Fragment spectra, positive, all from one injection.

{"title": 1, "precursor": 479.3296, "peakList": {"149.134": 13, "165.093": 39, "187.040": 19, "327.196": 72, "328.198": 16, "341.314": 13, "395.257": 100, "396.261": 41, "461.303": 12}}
Ion formula probably C30H48KO2+. This ion alone may not settle the call. Retention 7.7 min.

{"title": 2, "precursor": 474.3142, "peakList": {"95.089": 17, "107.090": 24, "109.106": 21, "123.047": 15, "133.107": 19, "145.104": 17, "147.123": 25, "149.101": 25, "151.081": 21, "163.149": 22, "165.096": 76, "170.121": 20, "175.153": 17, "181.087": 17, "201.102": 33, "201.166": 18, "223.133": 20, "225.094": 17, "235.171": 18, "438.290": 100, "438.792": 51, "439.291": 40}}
Mass differences fit 2 H2O to 438.290. No formula scored well. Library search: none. Retention 7.1 min.

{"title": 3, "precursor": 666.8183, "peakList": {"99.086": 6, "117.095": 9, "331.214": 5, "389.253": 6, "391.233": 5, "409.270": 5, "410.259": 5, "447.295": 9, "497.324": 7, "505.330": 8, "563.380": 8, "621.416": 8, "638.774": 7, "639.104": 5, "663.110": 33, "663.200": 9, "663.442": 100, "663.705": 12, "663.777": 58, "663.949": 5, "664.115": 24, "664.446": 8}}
Reads as inorganic or metal-containing ion. This scan alone may not settle the call. Retention 10.2 min.

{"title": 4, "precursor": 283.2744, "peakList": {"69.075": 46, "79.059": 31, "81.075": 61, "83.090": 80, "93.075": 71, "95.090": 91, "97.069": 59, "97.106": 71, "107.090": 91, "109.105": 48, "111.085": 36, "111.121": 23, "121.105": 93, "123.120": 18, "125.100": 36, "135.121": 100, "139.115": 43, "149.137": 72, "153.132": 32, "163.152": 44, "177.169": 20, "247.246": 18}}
Ion formula probably C17H35N2O+. The call may need more than this one scan. Some main peaks are unassigned, so the spectrum may be mixed. Retention 7.3 min.

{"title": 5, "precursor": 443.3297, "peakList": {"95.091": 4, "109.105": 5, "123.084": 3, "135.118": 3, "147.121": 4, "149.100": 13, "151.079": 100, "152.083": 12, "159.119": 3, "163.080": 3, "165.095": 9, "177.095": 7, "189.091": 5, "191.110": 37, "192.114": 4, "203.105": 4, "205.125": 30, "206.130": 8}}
Tentative formulas, best first: C24H47N2O3S+ (score 0.09, explains 81%). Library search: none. Retention 7.9 min.

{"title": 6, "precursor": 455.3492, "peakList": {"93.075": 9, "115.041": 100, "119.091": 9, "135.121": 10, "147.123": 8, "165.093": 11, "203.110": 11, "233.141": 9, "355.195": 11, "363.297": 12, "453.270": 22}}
Tentative formulas, best first: C25H47N2O5+ (score 0.10, explains 46%). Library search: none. Retention 7.4 min.

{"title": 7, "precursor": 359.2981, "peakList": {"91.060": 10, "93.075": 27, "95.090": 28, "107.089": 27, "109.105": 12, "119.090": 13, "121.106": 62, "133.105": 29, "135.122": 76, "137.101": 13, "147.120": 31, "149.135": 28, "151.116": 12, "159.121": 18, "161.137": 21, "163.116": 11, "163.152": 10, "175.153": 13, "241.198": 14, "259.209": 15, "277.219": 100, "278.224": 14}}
Composition C24H39O2+; not identified further. Some main peaks are unassigned, so the spectrum may be mixed. Retention 7.1 min.

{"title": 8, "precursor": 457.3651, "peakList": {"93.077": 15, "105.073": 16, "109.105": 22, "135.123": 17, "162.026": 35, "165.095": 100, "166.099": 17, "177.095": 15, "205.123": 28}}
Ion formula probably C30H49O3+. This scan alone may not settle the call. Retention 8.1 min.

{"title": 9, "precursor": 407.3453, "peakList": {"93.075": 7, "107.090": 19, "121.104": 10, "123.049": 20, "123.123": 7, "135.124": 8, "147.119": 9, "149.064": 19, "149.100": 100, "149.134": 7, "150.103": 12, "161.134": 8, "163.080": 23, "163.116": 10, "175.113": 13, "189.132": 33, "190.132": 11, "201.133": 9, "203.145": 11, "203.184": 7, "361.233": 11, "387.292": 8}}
No formula scored well. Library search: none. Retention 7.4 min.

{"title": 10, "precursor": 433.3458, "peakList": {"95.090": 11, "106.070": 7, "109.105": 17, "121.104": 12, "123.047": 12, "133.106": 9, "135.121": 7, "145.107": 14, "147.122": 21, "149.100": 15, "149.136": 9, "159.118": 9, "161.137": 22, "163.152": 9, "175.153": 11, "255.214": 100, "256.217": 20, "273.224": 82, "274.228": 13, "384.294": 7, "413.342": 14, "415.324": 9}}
Mass differences fit HF to 413.342. No formula scored well. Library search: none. Retention 7.2 min.

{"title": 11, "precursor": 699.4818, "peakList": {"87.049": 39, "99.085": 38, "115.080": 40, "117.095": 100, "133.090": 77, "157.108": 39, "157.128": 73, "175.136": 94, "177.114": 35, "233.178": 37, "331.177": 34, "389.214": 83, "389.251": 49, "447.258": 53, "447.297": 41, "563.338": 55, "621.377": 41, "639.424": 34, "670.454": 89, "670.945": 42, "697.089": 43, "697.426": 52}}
Tentative formulas, best first: C47H60FN4+ (score 0.36, explains 68%). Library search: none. Retention 8.7 min.

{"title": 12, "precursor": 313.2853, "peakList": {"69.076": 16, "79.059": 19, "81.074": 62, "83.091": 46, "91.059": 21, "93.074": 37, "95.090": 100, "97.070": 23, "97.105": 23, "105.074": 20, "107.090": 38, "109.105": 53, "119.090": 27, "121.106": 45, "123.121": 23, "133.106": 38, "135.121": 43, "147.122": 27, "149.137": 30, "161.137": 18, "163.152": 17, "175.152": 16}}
Ion formula probably C18H37N2O2+. This scan alone may not settle the call. Some main peaks are unassigned, so the spectrum may be mixed. Retention 7.8 min.

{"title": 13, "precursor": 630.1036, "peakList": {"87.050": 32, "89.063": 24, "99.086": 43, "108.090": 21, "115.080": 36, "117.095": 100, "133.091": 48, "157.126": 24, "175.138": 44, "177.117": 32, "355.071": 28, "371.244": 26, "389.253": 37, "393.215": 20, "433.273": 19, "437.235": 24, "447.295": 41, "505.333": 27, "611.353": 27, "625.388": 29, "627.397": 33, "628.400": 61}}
Reads as siloxane background ion. This scan alone may not settle the call. Retention 9.0 min.

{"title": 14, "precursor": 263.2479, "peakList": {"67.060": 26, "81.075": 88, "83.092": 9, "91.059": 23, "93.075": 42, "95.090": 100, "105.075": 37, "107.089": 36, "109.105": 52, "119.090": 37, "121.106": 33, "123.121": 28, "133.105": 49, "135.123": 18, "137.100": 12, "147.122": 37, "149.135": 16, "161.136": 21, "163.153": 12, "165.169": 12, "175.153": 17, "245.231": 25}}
No formula scored well. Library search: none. Retention 6.9 min.

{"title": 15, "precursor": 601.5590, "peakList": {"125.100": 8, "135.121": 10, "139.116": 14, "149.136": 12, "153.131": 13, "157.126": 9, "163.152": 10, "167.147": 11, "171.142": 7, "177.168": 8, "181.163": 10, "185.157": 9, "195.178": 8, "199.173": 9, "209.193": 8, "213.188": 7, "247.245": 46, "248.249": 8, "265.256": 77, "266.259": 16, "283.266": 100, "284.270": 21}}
Tentative formulas, best first: C40H73O3+ (score 0.25, explains 31%). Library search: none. Retention 7.3 min.

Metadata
Organism or sample type: Mus musculus
MS platform: impact
Infection phase: post
Time: day 35 post-infection
Health: Chagas disease (infected)
Method: LC-MS C18 positive ESI, maXis Impact
Treatment: Trypanosoma cruzi infection (CL+Luc)
Extract: 50% methanol
Latitude and longitude as deposited: 32.84 N, 117.26 W
Material: feces
